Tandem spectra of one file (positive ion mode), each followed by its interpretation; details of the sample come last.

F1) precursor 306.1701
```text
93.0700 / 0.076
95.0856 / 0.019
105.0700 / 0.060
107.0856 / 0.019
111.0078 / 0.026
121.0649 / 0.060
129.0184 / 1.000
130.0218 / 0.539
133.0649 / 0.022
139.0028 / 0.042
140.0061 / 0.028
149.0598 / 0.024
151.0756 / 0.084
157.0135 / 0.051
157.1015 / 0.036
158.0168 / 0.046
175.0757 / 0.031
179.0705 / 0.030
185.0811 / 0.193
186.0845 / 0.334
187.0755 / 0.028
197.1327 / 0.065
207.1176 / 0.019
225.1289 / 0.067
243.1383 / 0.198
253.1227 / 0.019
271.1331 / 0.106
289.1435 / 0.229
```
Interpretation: Precursor loses NH3 to 289.1435, H2O + NH3 to 271.1331. C17H24NO4+; most likely C17H20O4 as [M+NH4]+. No structure assigned. This scan alone may not settle the call. Confidence 0.79. It comes off at 511 s.

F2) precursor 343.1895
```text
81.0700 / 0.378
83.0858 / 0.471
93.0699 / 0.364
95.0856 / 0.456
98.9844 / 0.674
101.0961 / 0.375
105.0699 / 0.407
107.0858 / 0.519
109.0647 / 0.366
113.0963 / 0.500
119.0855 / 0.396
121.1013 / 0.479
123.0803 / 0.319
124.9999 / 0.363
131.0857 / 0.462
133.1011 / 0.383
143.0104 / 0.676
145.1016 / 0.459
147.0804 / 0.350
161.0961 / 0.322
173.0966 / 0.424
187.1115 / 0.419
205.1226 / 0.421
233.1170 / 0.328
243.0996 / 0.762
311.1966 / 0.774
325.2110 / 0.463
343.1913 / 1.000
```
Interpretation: Ion formula probably C14H32O7P+. This scan alone may not settle the call. Confidence 0.69. It comes off at 492 s.
Chance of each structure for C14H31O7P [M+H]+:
- bis(2-butoxyethyl) 2-hydroxyethyl phosphate, CCCCOCCOP(=O)(OCCO)OCCOCCCC: 0.17
- none of these: 0.83

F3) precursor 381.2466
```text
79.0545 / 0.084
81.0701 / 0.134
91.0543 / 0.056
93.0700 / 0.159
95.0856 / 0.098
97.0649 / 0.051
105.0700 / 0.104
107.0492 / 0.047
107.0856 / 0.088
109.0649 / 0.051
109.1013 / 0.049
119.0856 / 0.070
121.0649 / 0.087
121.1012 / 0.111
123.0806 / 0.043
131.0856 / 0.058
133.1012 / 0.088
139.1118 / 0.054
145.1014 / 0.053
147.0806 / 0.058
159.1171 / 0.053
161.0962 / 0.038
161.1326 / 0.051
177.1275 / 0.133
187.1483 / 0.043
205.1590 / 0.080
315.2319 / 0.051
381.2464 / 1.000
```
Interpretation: Tentative formulas, best first: C22H37O3S+ (100% of fragment height). Under C22H37O3S+: peaks explained: 177.1275 C12H17O+, 93.0700 C7H9+, 81.0701 C6H9+. It comes off at 490 s.

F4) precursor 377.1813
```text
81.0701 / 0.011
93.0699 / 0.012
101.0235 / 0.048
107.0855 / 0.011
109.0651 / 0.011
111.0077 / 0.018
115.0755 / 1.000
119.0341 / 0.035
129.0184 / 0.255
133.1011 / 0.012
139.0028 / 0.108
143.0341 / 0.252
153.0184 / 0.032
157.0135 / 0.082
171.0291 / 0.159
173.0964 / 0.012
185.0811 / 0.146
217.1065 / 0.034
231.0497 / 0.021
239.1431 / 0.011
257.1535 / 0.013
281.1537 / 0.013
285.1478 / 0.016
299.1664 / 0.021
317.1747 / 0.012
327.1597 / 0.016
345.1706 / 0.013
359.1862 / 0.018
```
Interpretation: Fragment formulas: 129.0184 C5H5O4+, 115.0755 C6H11O2+. [M+H]+ of C17H28O9; a weak lead is CCCCOC(=O)CC(O)(CC(=O)OCCCC)C(=O)OCC(=O)OC or something close to it. Confidence 0.52. It comes off at 507 s.

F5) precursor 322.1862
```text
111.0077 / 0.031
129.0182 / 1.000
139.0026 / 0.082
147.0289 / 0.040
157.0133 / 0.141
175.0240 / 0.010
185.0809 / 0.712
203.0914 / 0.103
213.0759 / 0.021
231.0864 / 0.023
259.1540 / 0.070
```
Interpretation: Main product ions: 259.1540 C13H23O5+, 203.0914 C9H15O5+, 157.0133 C6H5O5+, 129.0182 C5H5O4+. [M+NH4]+ of C14H24O7; a weak lead is 1,3-Dibutyl citrate, CCCCOC(=O)CC(O)(CC(=O)OCCCC)C(=O)O or something close to it. Likely class: Carboxylic acids and derivatives. Confidence 0.51. It comes off at 513 s.
Chance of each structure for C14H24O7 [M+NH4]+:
- 1,3-Dibutyl citrate, CCCCOC(=O)CC(O)(CC(=O)OCCCC)C(=O)O: 0.28
- 5-butoxy-3-butoxycarbonyl-3-hydroxy-5-oxopentanoic acid, CCCCOC(=O)CC(O)(CC(=O)O)C(=O)OCCCC: 0.09
- none of these: 0.63

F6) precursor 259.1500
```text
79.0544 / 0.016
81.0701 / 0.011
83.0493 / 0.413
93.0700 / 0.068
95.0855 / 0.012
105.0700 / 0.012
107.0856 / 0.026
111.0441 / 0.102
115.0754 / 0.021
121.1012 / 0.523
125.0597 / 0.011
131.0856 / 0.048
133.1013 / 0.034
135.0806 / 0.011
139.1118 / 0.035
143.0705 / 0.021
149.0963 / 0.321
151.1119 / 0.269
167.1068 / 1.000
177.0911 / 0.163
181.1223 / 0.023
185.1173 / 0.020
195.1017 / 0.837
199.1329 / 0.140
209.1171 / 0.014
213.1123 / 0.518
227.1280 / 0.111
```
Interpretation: Small ions: 121.1012 C9H13+, 93.0700 C7H9+. It comes off at 486 s.

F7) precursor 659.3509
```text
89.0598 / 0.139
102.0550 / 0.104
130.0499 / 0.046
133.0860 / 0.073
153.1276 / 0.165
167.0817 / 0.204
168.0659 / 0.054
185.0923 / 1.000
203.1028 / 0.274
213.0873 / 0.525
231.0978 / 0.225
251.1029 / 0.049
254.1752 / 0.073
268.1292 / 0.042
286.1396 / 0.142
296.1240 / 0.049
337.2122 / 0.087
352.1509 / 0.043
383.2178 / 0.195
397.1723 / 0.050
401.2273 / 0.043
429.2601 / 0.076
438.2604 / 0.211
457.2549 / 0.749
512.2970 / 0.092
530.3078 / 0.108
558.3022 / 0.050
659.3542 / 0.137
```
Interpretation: Precursor loses C5H7NO3 to 530.3078. Small ions: 168.0659 C8H10NO3+, 167.0817 C8H11N2O2+, 153.1276 C10H17O+, 102.0550 C4H8NO2+, 89.0598 C4H9O2+. Tentative formulas, best first: C30H51N4O12+ (100% of fragment height). It comes off at 475 s.

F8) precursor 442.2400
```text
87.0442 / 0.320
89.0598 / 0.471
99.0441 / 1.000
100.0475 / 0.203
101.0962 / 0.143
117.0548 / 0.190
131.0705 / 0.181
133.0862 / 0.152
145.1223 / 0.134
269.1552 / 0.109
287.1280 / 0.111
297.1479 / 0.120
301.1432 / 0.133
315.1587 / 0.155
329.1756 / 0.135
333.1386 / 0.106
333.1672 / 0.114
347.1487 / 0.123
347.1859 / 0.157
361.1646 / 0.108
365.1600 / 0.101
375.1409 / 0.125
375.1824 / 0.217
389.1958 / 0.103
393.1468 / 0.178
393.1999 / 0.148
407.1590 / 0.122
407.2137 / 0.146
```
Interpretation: Small ions: 131.0705 C6H11O3+, 117.0548 C5H9O3+, 99.0441 C5H7O2+, 89.0598 C4H9O2+, 87.0442 C4H7O2+. Commonly read as 89.0598 (polyethylene glycol unit), though other structures fit. It comes off at 488 s.

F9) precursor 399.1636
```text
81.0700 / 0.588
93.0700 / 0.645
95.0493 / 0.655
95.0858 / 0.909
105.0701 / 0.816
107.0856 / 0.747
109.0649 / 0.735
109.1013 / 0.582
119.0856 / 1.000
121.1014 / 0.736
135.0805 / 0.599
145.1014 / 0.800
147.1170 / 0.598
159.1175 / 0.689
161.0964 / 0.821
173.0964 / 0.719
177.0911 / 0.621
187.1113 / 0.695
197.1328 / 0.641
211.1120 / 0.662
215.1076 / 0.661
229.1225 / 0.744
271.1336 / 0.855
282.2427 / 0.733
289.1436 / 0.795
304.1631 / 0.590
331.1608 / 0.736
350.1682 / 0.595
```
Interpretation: Ion formula probably C17H28NaO9+. This scan alone may not settle the call. Confidence 0.82. It comes off at 495 s.

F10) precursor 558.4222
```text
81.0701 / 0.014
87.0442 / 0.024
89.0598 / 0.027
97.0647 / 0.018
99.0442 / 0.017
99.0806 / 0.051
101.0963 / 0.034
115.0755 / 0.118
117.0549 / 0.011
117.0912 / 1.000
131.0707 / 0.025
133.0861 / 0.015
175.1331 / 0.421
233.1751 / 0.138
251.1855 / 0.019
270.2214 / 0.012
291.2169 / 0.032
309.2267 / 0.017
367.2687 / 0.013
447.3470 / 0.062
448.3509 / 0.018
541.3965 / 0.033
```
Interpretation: Tentatively PPG (9), CC(O)COC(C)COC(C)COC(C)COC(C)COC(C)COC(C)COC(C)COC(C)CO (C27H56O10, [M+NH4]+). Confidence 0.67. It comes off at 507 s.
Chance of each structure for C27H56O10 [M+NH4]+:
- PPG (9), CC(O)COC(C)COC(C)COC(C)COC(C)COC(C)COC(C)COC(C)COC(C)CO: 0.67
- none of these: 0.33

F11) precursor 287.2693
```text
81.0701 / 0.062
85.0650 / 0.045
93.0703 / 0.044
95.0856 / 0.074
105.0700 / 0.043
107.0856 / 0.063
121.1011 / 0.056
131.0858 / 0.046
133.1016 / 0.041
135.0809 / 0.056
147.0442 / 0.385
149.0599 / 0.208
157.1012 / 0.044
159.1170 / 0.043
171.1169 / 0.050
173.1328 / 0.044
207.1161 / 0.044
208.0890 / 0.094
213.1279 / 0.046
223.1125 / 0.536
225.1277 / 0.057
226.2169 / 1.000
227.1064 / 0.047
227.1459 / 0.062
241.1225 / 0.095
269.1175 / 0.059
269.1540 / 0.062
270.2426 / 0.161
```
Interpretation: Precursor loses NH3 to 270.2426. Fragments: 270.2426 C16H32NO2+, 226.2169 C14H28NO+, 121.1011 C9H13+, 107.0856 C8H11+, 95.0856 C7H11+, 81.0701 C6H9+. C16H35N2O2+; most likely C16H34N2O2 as [M+H]+. No structure assigned. Confidence 0.84. It comes off at 498 s.
Chance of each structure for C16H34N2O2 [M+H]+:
- N-[2-(2-hydroxyethylamino)ethyl]dodecanamide, CCCCCCCCCCCC(=O)NCCNCCO: 0.13
- none of these: 0.87

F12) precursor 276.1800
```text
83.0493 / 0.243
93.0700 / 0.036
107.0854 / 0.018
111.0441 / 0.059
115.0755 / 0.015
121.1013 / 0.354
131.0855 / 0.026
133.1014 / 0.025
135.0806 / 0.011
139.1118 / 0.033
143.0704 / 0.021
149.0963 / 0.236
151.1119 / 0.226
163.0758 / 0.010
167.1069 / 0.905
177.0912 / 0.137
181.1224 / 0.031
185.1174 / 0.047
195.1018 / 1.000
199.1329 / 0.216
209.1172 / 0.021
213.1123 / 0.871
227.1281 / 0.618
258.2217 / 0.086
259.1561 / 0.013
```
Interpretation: Tentative formulas, best first: C13H26NO5+ (97% of fragment height). Under C13H26NO5+: fragments: 227.1281 C12H19O4+, 213.1123 C11H17O4+, 195.1018 C11H15O3+, 167.1069 C10H15O2+. It comes off at 487 s.

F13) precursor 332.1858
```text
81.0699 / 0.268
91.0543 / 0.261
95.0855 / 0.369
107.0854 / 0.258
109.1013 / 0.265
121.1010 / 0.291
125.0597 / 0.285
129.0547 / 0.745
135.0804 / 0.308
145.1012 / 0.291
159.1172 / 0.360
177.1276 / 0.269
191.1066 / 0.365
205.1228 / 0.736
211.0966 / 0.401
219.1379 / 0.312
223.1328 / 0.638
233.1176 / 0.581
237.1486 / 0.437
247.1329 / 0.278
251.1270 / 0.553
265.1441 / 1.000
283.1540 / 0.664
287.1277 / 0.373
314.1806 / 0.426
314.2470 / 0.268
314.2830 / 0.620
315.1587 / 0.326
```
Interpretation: Precursor loses NH3 to 315.1587, C2H7N to 287.1277. Assigned ions: 265.1441 C15H21O4+, 223.1328 C13H19O3+, 205.1228 C13H17O2+, 129.0547 C6H9O3+. Ion formula probably C19H26NO4+. Confidence 0.81. It comes off at 502 s.

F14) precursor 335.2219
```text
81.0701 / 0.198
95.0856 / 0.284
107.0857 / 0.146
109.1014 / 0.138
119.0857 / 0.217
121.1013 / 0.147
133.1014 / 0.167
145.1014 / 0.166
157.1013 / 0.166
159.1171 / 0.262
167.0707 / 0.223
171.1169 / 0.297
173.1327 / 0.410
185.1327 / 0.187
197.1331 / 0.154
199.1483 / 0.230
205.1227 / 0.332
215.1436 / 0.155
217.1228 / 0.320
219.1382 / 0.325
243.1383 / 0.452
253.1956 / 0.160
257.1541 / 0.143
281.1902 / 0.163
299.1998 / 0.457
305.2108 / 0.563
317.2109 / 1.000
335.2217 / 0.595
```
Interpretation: Precursor loses H2O to 317.2109, CH2O to 305.2108, 2 H2O to 299.1998, 3 H2O to 281.1902. Peaks explained: 317.2109 C20H29O3+, 305.2108 C19H29O3+. C20H31O4+; most likely C20H30O4 as [M+H]+. No structure assigned. Confidence 0.83. It comes off at 484 s.

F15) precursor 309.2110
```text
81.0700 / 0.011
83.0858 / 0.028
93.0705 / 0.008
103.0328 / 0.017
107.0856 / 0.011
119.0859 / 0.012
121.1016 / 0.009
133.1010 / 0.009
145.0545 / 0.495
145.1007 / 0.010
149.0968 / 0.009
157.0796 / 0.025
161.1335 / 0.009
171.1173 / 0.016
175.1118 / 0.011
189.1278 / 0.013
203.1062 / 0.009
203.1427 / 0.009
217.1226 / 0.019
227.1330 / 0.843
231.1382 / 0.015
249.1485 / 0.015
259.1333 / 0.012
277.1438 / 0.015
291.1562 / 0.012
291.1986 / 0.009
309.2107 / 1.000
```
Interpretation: Peaks explained: 227.1330 C10H19N4S+, 145.0545 C4H9N4S+. Ion formula probably C16H29N4S+. Confidence 0.68. It comes off at 512 s.
Chance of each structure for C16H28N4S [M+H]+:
- CN(C)c1nsc(N(C2CCCCC2)C2CCCCC2)n1 (in silico): 0.14
- none of these: 0.86

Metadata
Source given for the study: environmental samples
MS platform: Q Exactive
Setting: coral reef, Moorea
Extract: solid-phase extraction (PPL)
Material: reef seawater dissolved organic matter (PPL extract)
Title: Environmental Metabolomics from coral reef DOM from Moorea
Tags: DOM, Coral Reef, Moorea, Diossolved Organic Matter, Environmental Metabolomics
